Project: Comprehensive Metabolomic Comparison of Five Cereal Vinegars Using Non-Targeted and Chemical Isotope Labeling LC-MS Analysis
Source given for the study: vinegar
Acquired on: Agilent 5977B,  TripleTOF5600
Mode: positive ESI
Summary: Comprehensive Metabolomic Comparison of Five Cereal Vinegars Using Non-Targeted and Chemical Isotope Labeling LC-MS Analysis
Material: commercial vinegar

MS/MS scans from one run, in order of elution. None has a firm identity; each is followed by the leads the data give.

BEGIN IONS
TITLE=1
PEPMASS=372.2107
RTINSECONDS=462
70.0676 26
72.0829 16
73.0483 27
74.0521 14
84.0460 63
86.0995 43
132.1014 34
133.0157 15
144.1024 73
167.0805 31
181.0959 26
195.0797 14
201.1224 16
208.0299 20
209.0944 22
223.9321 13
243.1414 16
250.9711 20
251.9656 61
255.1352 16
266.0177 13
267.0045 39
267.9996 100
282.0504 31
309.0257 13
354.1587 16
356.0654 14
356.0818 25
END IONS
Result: No annotation.

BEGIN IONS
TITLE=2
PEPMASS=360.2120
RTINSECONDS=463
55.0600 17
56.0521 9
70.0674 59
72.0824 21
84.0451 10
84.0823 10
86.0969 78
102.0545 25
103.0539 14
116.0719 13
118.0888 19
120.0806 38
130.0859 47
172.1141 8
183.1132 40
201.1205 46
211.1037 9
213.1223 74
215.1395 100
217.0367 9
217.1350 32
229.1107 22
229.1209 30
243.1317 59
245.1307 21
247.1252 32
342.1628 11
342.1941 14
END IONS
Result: C16H30N3O6+; most likely C16H29N3O6 as [M+H]+. No structure assigned. This scan alone may not settle the call. (p = 0.82).
Annotated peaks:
  245.1307 = C14H17N2O2+
  229.1209 = C13H15N3O+•
  229.1107 = C14H15NO2+•
  217.1350 = C13H17N2O+
  215.1395 = C10H19N2O3+
  213.1223 = C10H17N2O3+
  183.1132 = C9H15N2O2+
  130.0859 = C6H12NO2+
  120.0806 = C8H10N+
  116.0719 = C5H10NO2+
  103.0539 = C8H7+
  102.0545 = C4H8NO2+
  86.0969 = C5H12N+
  84.0451 = C4H6NO+

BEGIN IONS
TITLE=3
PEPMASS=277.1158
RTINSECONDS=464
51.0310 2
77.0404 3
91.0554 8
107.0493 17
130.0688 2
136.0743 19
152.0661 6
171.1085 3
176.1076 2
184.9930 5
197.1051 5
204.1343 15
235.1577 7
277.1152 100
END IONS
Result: Ion formula probably C12H18N2NaO4+. (p = 0.71).
Candidates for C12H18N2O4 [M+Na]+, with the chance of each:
  11% Midodrine, COc1ccc(OC)c(C(O)CNC(=O)CN)c1
  89% other
Annotated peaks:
  277.1152 = precursor
  197.1051 = C11H14N2Na+
  176.1076 = C11H14NO+
  136.0743 = C6H11NNaO+
  107.0493 = C7H7O+
  91.0554 = C7H7+

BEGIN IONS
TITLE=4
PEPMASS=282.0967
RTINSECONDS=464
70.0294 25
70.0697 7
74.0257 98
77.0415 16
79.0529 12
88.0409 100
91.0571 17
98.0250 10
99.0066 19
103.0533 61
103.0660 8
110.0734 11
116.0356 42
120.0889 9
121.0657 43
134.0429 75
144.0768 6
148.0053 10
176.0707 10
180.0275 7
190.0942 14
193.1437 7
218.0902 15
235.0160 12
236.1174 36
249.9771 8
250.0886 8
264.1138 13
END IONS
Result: C13H16NO6+; most likely C13H15NO6 as [M+H]+. No structure assigned. Some main peaks are unassigned, so the spectrum may be mixed.

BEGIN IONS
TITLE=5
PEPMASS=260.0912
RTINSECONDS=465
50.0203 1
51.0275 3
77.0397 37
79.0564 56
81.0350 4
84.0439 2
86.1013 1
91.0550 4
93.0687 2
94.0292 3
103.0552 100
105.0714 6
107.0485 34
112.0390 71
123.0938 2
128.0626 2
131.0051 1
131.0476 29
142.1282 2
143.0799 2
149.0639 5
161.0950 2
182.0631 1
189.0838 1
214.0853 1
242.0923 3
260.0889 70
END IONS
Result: Small ions: 112.0390 C5H6NO2+, 103.0552 C8H7+, 77.0397 C6H5+.

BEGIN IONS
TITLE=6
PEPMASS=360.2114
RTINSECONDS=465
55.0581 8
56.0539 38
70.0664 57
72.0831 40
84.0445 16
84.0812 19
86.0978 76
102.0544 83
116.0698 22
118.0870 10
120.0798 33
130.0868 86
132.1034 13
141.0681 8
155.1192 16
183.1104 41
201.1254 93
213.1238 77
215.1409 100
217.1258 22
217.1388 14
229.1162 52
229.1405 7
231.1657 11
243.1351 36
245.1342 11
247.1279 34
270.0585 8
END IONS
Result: Ion formula probably C16H30N3O6+. (p = 0.56).
Candidates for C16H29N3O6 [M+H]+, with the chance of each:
  13% Leu-Glu-Val, CC(C)CC(N)C(=O)NC(CCC(=O)O)C(=O)NC(C(=O)O)C(C)C
  7% Ile-Glu-Val, CCC(C)C(N)C(=O)NC(CCC(=O)O)C(=O)NC(C(=O)O)C(C)C
  5% Glu-Val-Leu, CC(C)CC(NC(=O)C(NC(=O)C(N)CCC(=O)O)C(C)C)C(=O)O
  5% Val-Glu-Ile, CCC(C)C(NC(=O)C(CCC(=O)O)NC(=O)C(N)C(C)C)C(=O)O
  70% other
Annotated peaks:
  247.1279 = C10H19N2O5+
  243.1351 = C11H19N2O4+
  215.1409 = C10H19N2O3+
  213.1238 = C10H17N2O3+
  155.1192 = C8H15N2O+
  130.0868 = C6H12NO2+
  118.0870 = C5H12NO2+
  116.0698 = C5H10NO2+
  102.0544 = C4H8NO2+
  86.0978 = C5H12N+
  84.0812 = C5H10N+
  84.0445 = C4H6NO+
  70.0664 = C4H8N+

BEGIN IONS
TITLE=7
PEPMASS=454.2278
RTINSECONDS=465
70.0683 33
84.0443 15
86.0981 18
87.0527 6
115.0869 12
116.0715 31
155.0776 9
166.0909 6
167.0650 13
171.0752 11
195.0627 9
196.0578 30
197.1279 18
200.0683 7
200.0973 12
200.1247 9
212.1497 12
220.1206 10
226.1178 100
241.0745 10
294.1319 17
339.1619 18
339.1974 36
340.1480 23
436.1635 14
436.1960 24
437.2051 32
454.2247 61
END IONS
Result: Mass differences fit NH3 to 437.2051. Small ions: 116.0715 C5H10NO2+, 115.0869 C5H11N2O+, 84.0443 C4H6NO+.

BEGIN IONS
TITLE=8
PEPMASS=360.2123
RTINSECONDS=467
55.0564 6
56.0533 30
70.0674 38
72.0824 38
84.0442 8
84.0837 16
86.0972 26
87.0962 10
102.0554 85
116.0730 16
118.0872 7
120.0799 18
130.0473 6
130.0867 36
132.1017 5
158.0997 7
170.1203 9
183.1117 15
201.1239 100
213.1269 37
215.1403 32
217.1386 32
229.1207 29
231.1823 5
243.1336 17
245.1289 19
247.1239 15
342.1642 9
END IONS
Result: Ion formula probably C16H30N3O6+. This scan alone may not settle the call. (p = 0.74).
Annotated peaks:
  245.1289 = C14H17N2O2+
  243.1336 = C11H19N2O4+
  229.1207 = C13H15N3O+•
  215.1403 = C10H19N2O3+
  213.1269 = C15H17O+
  201.1239 = C9H17N2O3+
  132.1017 = C6H14NO2+
  130.0867 = C6H12NO2+
  118.0872 = C5H12NO2+
  102.0554 = C4H8NO2+
  86.0972 = C5H12N+
  84.0442 = C4H6NO+

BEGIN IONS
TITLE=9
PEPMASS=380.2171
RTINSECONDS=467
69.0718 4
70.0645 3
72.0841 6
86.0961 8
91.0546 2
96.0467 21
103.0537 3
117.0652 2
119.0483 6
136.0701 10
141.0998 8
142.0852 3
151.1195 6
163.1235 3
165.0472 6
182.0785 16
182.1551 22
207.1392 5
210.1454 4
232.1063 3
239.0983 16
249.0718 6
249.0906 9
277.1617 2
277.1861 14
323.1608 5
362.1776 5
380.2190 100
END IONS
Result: Small ions: 117.0652 C4H9N2O2+, 91.0546 C7H7+, 86.0961 C5H12N+, 70.0645 C4H8N+. Commonly read as 86.0961 (leucine or isoleucine immonium), though other structures fit.

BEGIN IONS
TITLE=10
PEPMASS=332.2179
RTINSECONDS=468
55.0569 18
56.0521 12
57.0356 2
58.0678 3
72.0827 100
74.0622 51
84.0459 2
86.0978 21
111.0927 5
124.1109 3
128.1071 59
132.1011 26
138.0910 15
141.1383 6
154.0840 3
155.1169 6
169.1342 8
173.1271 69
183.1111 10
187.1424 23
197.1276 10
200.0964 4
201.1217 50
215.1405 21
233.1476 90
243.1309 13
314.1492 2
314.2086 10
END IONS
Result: Small ions: 141.1383 C8H17N2+, 86.0978 C5H12N+. Commonly read as 86.0978 (leucine or isoleucine immonium), though other structures fit.

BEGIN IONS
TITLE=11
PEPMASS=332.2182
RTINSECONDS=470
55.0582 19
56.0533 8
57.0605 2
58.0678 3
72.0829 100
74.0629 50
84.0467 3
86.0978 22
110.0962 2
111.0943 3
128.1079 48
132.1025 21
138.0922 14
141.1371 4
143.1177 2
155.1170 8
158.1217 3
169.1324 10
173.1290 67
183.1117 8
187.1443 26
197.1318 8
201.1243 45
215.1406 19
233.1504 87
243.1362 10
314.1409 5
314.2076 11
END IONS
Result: Ion formula C15H30N3O5+; adduct and structure open. Class: Polypeptides. (p = 1.00).
Annotated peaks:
  314.2076 = C15H28N3O4+
  243.1362 = C11H19N2O4+
  233.1504 = C10H21N2O4+
  215.1406 = C10H19N2O3+
  201.1243 = C9H17N2O3+
  187.1443 = C9H19N2O2+
  173.1290 = C8H17N2O2+
  138.0922 = C8H12NO+
  132.1025 = C6H14NO2+
  128.1079 = C7H14NO+

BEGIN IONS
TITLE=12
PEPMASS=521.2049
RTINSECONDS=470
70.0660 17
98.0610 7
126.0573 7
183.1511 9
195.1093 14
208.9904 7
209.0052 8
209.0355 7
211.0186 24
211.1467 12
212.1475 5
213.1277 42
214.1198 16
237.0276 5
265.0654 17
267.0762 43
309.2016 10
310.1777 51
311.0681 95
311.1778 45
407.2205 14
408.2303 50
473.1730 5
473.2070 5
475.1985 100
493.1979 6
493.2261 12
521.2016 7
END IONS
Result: Small ions: 98.0610 C5H8NO+, 70.0660 C4H8N+. Commonly read as 70.0660 (proline immonium), though other structures fit.

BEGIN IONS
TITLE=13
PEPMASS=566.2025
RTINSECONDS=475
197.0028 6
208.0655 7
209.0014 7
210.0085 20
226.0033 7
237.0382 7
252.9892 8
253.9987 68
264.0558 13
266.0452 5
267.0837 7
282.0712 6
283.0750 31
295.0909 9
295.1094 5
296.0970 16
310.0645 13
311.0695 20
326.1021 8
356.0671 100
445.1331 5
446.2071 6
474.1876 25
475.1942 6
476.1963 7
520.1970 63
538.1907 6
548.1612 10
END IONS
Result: Mass differences fit CH2O2 to 520.1970. Tentative formulas, best first: C22H36N3O12S+, score 0.09.

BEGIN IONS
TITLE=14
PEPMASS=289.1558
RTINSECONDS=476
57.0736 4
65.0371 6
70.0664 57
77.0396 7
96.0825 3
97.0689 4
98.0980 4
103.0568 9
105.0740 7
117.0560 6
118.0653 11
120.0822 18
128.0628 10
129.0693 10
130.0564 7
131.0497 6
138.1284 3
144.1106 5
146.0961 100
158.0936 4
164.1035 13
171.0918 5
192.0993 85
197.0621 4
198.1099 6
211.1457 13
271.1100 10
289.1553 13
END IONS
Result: C16H21N2O3+; most likely C16H20N2O3 as [M+H]+. No structure assigned. Class: Carboxylic acids and derivatives. (p = 0.84).
Annotated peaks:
  289.1553 = precursor
  171.0918 = C11H11N2+
  146.0961 = C10H12N+
  131.0497 = C9H7O+
  129.0693 = C10H9+
  128.0628 = C10H8+•
  120.0822 = C8H10N+
  118.0653 = C8H8N+
  117.0560 = C5H9O3+
  77.0396 = C6H5+
  70.0664 = C4H8N+

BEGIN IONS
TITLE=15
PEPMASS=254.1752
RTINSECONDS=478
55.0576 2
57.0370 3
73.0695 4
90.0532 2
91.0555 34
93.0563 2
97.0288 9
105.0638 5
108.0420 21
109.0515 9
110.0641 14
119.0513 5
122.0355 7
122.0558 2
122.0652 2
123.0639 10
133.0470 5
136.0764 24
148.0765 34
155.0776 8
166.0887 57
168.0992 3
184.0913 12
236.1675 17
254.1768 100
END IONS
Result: Ion formula probably C14H24NO3+.
